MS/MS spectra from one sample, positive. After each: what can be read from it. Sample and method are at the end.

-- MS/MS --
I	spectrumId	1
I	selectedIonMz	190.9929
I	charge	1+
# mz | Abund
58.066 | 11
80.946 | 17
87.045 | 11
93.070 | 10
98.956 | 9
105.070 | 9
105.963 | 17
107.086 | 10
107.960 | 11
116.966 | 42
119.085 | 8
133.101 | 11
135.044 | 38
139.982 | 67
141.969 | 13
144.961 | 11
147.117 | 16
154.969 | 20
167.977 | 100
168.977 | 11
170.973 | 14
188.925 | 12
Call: Reads as inorganic or metal-containing ion. Confidence 0.80. Observed at 4.3 min.

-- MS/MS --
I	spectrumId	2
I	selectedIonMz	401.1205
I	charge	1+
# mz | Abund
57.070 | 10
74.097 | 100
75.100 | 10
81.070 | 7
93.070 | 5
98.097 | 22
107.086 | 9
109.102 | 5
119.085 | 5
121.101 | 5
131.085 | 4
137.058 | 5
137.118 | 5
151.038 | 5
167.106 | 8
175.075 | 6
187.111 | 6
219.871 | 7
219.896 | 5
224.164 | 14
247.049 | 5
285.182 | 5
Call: Tentative composition C19H22NaO8+. This scan alone may not settle the call. Much of the strong signal is not assigned to this ion. Observed at 4.3 min.

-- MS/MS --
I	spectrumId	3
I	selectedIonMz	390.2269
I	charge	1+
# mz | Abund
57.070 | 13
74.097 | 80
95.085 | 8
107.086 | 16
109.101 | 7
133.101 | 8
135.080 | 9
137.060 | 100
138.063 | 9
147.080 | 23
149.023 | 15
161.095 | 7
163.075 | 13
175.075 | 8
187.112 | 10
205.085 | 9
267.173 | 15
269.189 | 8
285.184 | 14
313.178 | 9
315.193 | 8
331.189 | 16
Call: Tentative composition C22H32NO5+. Confidence 0.87. Observed at 4.3 min.
Assigned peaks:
187.112 C13H15O+
175.075 C11H11O2+
163.075 C10H11O2+
161.095 C11H13O+
149.023 C8H5O3+
147.080 C10H11O+
137.060 C8H9O2+
135.080 C9H11O+
109.101 C8H13+
107.086 C8H11+
95.085 C7H11+
74.097 C4H12N+
57.070 C4H9+

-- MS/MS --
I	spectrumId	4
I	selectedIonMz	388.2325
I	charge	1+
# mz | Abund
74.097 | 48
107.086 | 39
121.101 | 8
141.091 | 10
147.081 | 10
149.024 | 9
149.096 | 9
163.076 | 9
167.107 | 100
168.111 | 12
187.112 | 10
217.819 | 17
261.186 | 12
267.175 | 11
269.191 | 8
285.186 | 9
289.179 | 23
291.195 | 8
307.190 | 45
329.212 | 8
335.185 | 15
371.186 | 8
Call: Tentative composition C19H34NO7+. Confidence 0.79. Observed at 4.3 min.
Assigned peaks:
335.185 C19H27O5+ loss of 2 H2O + NH3
307.190 C18H27O4+ loss of CH7NO3
291.195 C18H27O3+ loss of CH7NO4
289.179 C18H25O3+ loss of CH9NO4
261.186 C17H25O2+
187.112 C13H15O+
167.107 C10H15O2+
163.076 C10H11O2+
149.024 C8H5O3+
147.081 C10H11O+
141.091 C8H13O2+
107.086 C8H11+

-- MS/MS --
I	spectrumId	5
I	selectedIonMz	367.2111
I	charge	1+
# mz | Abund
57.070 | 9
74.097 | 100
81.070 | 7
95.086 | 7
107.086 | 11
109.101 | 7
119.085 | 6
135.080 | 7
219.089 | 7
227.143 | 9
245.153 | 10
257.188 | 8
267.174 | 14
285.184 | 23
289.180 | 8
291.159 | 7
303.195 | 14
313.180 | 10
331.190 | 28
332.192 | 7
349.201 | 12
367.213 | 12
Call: Ion C20H31O6+, likely [M+H]+ of C20H30O6; structure open. Observed at 4.3 min.

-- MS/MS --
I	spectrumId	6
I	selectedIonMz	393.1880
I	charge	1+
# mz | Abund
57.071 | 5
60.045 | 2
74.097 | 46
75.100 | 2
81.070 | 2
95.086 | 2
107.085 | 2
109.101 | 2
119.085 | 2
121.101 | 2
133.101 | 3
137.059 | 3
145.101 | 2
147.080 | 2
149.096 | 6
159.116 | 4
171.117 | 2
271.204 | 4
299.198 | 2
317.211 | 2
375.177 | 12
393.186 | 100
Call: Tentative composition C19H30NaO7+. This ion alone may not settle the call. Observed at 4.3 min.

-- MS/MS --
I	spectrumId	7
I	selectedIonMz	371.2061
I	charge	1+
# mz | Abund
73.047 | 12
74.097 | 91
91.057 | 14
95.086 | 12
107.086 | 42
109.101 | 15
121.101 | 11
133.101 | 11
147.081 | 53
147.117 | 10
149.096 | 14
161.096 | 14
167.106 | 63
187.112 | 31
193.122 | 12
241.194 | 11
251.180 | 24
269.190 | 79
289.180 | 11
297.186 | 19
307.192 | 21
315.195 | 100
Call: Tentative composition C19H31O7+. This ion alone may not settle the call. Observed at 4.4 min.

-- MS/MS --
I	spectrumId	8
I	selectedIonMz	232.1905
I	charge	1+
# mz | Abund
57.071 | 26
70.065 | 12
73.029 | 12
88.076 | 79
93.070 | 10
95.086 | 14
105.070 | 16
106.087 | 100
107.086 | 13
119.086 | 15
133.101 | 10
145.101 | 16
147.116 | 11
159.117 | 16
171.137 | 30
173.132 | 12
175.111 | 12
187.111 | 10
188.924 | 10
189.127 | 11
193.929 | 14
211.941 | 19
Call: Ion C12H26NO3+, likely [M+H]+ of C12H25NO3; structure open. Confidence 0.84. Observed at 4.4 min.
Assigned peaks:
171.137 C10H19O2+ loss of C2H7NO
119.086 C9H11+
107.086 C8H11+
106.087 C4H12NO2+
105.070 C8H9+
95.086 C7H11+
93.070 C7H9+
88.076 C4H10NO+
73.029 C3H5O2+
70.065 C4H8N+
57.071 C4H9+
Ranked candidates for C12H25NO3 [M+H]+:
38% N,N-bis(2-hydroxyethyl)octanamide, CCCCCCCC(=O)N(CCO)CCO
62% not listed

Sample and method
Source given for the study: environmental samples
MS platform: Q Exactive HF
Preparation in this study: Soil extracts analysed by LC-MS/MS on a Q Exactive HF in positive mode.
Material: forest soil
Setting: forest
Method: positive mode LC-MS/MS, Q Exactive HF
Dataset: Tuebingen Forest Soil Meta-Metabolome
Repository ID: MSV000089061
